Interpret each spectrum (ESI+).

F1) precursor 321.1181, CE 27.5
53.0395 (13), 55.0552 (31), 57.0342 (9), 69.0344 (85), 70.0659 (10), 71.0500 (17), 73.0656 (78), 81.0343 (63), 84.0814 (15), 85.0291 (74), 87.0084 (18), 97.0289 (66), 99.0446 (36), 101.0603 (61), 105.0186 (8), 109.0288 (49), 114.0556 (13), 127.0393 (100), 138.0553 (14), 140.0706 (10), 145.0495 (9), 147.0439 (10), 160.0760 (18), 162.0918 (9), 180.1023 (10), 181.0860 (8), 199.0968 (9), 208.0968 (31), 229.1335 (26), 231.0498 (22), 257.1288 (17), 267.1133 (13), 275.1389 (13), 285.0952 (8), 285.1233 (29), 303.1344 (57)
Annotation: Fragments with one fitting formula: 140.0706 C7H10NO2+, 138.0553 C7H8NO2+, 127.0393 C6H7O3+, 114.0556 C5H8NO2+, 109.0288 C6H5O2+, 105.0186 C3H5O4+, 101.0603 C5H9O2+, 99.0446 C5H7O2+, 97.0289 C5H5O2+, 87.0084 C3H3O3+, 85.0291 C4H5O2+, 84.0814 C5H10N+, 81.0343 C5H5O+, 70.0659 C4H8N+. Formula: undetermined. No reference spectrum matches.

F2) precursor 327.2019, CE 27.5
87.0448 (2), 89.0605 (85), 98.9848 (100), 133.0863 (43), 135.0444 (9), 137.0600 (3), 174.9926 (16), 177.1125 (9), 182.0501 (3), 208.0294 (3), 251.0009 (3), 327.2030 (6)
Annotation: Composition C14H31O8+; not identified further. Likely class: Organooxygen compounds. Estimated probability 1.00.
Peaks:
327.2030 precursor
177.1125 C8H17O4+
135.0444 C8H7O2+
133.0863 C6H13O3+
89.0605 C4H9O2+

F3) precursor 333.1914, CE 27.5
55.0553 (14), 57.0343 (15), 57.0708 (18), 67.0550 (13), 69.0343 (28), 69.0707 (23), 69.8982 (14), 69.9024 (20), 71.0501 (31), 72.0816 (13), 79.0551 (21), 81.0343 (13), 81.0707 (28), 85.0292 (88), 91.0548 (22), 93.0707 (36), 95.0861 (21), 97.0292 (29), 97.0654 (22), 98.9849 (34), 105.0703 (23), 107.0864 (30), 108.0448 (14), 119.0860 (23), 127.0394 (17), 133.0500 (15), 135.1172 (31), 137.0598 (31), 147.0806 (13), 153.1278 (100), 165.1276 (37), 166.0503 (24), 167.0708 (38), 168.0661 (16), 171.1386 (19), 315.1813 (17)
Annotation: Neutral losses: H2O to 315.1813, C6H10O5 to 171.1386, C6H12O6 to 153.1278. Fragments with one fitting formula: 171.1386 C10H19O2+, 168.0661 C8H10NO3+, 165.1276 C11H17O+, 153.1278 C10H17O+, 135.1172 C10H15+, 133.0500 C5H9O4+, 127.0394 C6H7O3+, 119.0860 C9H11+, 108.0448 C6H6NO+, 105.0703 C8H9+, 97.0654 C6H9O+, 97.0292 C5H5O2+, 95.0861 C7H11+, 93.0707 C7H9+, 91.0548 C7H7+, 85.0292 C4H5O2+, 81.0343 C5H5O+. Formula: undetermined. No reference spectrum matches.

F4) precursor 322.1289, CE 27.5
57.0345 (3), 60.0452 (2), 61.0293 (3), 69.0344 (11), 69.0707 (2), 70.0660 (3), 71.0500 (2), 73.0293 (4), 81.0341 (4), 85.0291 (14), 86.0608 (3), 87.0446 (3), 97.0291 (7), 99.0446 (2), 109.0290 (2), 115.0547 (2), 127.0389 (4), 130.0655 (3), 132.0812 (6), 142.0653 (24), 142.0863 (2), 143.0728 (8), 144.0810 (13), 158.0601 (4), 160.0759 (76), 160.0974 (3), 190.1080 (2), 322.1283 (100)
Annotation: C16H20NO6+; most likely C16H19NO6 as [M+H]+. No structure assigned. Estimated probability 0.85.
Peaks:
322.1283 precursor
160.0759 C10H10NO+
158.0601 C10H8NO+
144.0810 C10H10N+
143.0728 C10H9N+•
142.0653 C10H8N+
132.0812 C9H10N+
130.0655 C9H8N+
127.0389 C6H7O3+
97.0291 C5H5O2+
87.0446 C4H7O2+
85.0291 C4H5O2+
81.0341 C5H5O+
73.0293 C3H5O2+
69.0344 C4H5O+
61.0293 C2H5O2+

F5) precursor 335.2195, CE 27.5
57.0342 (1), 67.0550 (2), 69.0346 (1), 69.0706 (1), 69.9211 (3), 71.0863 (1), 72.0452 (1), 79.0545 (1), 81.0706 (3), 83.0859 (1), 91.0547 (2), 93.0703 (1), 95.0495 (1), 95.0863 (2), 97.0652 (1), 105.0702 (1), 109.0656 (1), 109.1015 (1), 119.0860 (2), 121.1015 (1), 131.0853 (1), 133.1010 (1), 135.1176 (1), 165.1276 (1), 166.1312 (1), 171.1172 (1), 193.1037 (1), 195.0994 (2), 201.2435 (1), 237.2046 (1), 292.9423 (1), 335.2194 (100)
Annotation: Best ion formula, uncertain: C18H32NaO4+. The call may need more than this one scan. Estimated probability 0.64.
Peaks:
335.2194 precursor
195.0994 C9H16NaO3+
171.1172 C13H15+
165.1276 C11H17O+
135.1176 C10H15+
133.1010 C10H13+
131.0853 C10H11+
121.1015 C9H13+
119.0860 C9H11+
109.1015 C8H13+
109.0656 C7H9O+
105.0702 C8H9+
97.0652 C6H9O+
95.0863 C7H11+
95.0495 C6H7O+
93.0703 C7H9+
91.0547 C7H7+
83.0859 C6H11+
81.0706 C6H9+
79.0545 C6H7+
71.0863 C5H11+
69.0706 C5H9+
69.0346 C4H5O+
67.0550 C5H7+
57.0342 C3H5O+

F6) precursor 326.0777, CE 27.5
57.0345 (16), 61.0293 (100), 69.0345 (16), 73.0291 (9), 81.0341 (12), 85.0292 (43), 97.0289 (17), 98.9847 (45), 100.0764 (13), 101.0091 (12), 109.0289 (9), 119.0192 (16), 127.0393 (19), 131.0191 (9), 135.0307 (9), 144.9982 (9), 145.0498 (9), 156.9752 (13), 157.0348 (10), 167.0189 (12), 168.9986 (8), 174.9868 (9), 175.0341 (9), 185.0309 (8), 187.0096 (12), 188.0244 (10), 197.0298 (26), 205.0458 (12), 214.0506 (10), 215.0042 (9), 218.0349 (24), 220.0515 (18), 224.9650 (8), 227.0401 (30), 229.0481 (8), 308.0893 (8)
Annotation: Fragments with one fitting formula: 145.0498 C6H9O4+, 135.0307 C5H3N4O+, 127.0393 C6H7O3+, 109.0289 C6H5O2+, 100.0764 C5H10NO+, 97.0289 C5H5O2+, 85.0292 C4H5O2+, 81.0341 C5H5O+, 73.0291 C3H5O2+. Formula: undetermined. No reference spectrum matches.

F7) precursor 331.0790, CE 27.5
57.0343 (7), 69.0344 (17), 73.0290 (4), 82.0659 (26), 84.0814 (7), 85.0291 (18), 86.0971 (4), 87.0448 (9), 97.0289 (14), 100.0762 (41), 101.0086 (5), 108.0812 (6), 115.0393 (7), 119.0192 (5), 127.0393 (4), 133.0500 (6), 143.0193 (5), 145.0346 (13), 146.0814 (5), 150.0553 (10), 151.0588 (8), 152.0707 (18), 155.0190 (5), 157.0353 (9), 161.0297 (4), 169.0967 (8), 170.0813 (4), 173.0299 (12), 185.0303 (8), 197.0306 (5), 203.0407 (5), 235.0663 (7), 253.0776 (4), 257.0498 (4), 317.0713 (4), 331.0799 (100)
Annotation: Fragments with one fitting formula: 170.0813 C8H12NO3+, 152.0707 C8H10NO2+, 146.0814 C6H12NO3+, 133.0500 C5H9O4+, 127.0393 C6H7O3+, 115.0393 C5H7O3+, 108.0812 C7H10N+, 100.0762 C5H10NO+, 97.0289 C5H5O2+, 87.0448 C4H7O2+, 86.0971 C5H12N+, 85.0291 C4H5O2+, 84.0814 C5H10N+, 82.0659 C5H8N+, 73.0290 C3H5O2+. Formula: undetermined. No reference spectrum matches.

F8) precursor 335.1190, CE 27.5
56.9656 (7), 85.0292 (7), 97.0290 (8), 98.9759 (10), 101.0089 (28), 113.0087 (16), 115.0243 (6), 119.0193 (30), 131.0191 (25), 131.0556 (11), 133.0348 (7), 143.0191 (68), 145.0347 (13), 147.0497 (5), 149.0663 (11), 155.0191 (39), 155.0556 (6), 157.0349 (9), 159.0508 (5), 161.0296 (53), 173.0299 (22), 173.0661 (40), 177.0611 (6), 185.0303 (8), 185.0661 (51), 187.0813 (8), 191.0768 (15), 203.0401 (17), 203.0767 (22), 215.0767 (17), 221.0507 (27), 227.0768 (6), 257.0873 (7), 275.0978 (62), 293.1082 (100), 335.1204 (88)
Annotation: Neutral losses: C2H2O to 293.1082, C2H4O2 to 275.0978, C5H8O4 to 203.0767, C6H10O5 to 173.0661. Fragments with one fitting formula: 97.0290 C5H5O2+, 85.0292 C4H5O2+. Formula: undetermined. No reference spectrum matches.
